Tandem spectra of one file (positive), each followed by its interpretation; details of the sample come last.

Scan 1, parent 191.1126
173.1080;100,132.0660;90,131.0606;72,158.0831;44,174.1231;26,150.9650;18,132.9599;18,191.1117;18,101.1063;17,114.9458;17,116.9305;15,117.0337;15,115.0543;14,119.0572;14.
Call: Formula: undetermined. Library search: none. It comes off at 2.6 min.

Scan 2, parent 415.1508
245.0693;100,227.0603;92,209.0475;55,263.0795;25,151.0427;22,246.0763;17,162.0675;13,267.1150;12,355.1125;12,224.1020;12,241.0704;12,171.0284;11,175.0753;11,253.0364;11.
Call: Ranked ion formulas (unconfirmed): C18H27N2O7S+, score 0.09. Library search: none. It comes off at 3.9 min.

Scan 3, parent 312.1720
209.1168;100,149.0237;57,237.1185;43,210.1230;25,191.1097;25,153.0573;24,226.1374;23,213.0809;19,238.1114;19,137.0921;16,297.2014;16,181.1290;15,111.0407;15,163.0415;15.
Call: Ranked ion formulas (unconfirmed): C15H26N3O2S+, score 0.10. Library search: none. It comes off at 6.0 min.

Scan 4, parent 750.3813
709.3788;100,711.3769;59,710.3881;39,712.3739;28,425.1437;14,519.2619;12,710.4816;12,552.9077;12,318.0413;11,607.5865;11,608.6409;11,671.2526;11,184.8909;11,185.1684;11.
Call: Ranked ion formulas (unconfirmed): C42H56NO11+, score 0.08. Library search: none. It comes off at 10.0 min.

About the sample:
Acquired on: impact
Method: injection 10 uL
Extract: aerosol headspace collection
Material: sea spray aerosol
Title: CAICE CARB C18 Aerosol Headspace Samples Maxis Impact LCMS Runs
